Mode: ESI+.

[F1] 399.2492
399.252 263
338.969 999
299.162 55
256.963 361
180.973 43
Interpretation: Ion formula probably C18H40O7P+. Much of the strong signal is not assigned to this ion. Retention 9 s.

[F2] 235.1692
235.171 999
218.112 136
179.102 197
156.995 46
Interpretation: C15H23O2+; most likely C15H22O2 as [M+H]+. No structure assigned. Retention 6 s.

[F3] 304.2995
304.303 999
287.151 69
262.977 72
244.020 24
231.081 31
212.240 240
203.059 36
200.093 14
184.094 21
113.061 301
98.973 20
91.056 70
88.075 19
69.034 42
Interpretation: The ion is C21H38N+. A better scan would help confirm this. Retention 53 s.

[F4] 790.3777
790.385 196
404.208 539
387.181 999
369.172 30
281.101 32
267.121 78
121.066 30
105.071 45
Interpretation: Ion formula probably C44H56NO12+. Another ion of the same compound would help confirm this. (p = 0.68). Retention 34 s.

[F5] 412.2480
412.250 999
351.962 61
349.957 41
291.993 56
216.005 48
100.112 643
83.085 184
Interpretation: Tentative formulas, best first: C18H39NO7P+ 0.11. Low-mass fragments fit 100.112 C6H14N+, 83.085 C6H11+. Retention 54 s.

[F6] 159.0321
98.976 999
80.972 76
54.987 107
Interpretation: Likely inorganic or metal-containing ion. A better scan would help confirm this. (p = 0.54). Retention 60 s.

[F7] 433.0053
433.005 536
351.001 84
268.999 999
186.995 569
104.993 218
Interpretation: Probably not a sample metabolite as such: salt cluster ion, C10H15O10Na6+. (p = 0.83). Retention 22 s.

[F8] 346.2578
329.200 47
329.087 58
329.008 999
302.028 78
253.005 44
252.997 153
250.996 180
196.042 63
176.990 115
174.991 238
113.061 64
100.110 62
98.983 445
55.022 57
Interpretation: Ion formula probably C18H36NO5+. Another ion of the same compound would help confirm this. Much of the strong signal is not assigned to this ion. Retention 30 s.

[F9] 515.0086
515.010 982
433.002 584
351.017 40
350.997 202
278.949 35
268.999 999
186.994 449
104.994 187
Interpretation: Probably not a sample metabolite as such: salt cluster ion, C12H18O12Na7+. (p = 0.92). Retention 23 s.

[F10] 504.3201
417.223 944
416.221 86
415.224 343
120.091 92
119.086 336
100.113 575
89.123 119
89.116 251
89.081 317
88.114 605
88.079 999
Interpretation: Low-mass fragments fit 119.086 C9H11+, 100.113 C6H14N+. Retention 38 s.

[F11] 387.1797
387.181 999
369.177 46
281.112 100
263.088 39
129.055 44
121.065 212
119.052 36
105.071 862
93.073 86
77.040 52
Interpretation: Main product ions: 121.065 C8H9O+, 105.071 C8H9+, 77.040 C6H5+. C22H27O6+; most likely C22H26O6 as [M+H]+. No structure assigned. (p = 0.89). Retention 37 s.
Possible structures for C22H26O6 [M+H]+ (probability): Cc1ccc(C2OC3COC(c4ccc(C)cc4)OC3C(C(O)CO)O2)cc1 (51%); Cc1ccc(C2OCC(C3OC(c4ccc(C)cc4)OC3C(O)CO)O2)cc1 (5%); Cc1ccc(C2OCC(C(O)C(O)C3COC(c4ccc(C)cc4)O3)O2)cc1 (4%); other (40%)

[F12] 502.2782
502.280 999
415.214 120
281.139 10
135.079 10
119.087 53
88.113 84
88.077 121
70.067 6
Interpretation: Tentative formulas, best first: C28H40NO7+ 0.39. Low-mass fragments fit 119.087 C9H11+, 88.113 C5H14N+, 88.077 C4H10NO+. Retention 36 s.

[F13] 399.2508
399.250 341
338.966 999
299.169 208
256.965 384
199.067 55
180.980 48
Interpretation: Ion formula probably C18H40O7P+. Much of the strong signal is not assigned to this ion. Retention 56 s.

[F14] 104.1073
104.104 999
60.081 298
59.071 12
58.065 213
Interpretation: Tentative formulas, best first: C5H14NO+ 0.26. Neutral losses: C2H6O to 58.065. Low-mass fragments fit 60.081 C3H10N+, 58.065 C3H8N+. Retention 22 s.

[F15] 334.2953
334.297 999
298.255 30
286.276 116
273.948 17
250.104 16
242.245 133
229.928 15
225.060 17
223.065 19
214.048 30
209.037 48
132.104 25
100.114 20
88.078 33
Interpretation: Ion formula probably C18H40NO4+. A better scan would help confirm this. Retention 47 s.

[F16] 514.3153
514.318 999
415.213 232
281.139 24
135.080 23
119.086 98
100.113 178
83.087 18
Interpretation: Tentative formulas, best first: C30H44NO6+ 0.51. Under C30H44NO6+: peaks explained: 415.213 C24H31O6+, 100.113 C6H14N+. Retention 43 s.

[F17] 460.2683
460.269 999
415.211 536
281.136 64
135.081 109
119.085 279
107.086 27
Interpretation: Main product ions: 415.211 C24H31O6+, 119.085 C9H11+. Ion formula probably C26H38NO6+. (p = 0.59). Retention 38 s.

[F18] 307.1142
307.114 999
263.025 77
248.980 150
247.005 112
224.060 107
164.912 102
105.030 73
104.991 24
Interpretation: Ion formula probably C14H20NaO6+. Another ion of the same compound would help confirm this. Retention 25 s.

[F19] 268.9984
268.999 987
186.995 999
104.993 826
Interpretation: Probably not a sample metabolite as such: salt cluster ion, C6H9O6Na4+. (p = 0.97). Retention 25 s.

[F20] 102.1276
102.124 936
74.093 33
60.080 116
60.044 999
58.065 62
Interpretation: Neutral losses: C3H6 to 60.080. Low-mass fragments fit 60.080 C3H10N+, 58.065 C3H8N+. Retention 8 s.

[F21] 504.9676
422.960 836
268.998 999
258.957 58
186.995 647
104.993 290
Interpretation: Likely inorganic or metal-containing ion. A better scan would help confirm this. (p = 0.73). Retention 22 s.

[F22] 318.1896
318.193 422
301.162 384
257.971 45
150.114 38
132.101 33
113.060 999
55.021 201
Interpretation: Low-mass fragments fit 113.060 C6H9O2+. Retention 35 s.

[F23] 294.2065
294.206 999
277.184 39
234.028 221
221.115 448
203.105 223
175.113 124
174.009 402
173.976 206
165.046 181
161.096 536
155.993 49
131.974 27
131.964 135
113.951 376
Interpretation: The ion is C17H28NO3+. A better scan would help confirm this. Retention 53 s.

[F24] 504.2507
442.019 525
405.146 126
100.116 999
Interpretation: Ion formula probably C29H34N3O5+. Retention 49 s.

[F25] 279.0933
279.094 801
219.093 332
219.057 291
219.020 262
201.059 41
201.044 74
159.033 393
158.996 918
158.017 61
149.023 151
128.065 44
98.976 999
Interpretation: The ion is C18H16OP+. Much of the strong signal is not assigned to this ion. Retention 6 s.

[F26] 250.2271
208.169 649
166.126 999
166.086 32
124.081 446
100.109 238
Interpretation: Ion formula probably C15H28N3+. A better scan would help confirm this. Retention 12 s.

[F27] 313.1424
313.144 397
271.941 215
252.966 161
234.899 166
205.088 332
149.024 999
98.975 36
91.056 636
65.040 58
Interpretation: Ion formula probably C19H21O4+. A better scan would help confirm this. Retention 52 s.

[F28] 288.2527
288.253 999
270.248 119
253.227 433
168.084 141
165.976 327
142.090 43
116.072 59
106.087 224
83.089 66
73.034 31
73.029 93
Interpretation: Assigned ions: 106.087 C4H12NO2+, 73.029 C3H5O2+. The ion is C16H34NO3+. Retention 55 s.

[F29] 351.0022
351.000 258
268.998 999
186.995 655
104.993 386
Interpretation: Probably not a sample metabolite as such: salt cluster ion, C8H12O8Na5+. (p = 0.88). Retention 22 s.

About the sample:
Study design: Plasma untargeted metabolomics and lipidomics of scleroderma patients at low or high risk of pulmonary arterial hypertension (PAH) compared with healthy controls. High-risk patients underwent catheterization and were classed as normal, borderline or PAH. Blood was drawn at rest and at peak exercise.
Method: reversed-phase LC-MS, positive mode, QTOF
Run type: standard
Material: lipid standards
Study: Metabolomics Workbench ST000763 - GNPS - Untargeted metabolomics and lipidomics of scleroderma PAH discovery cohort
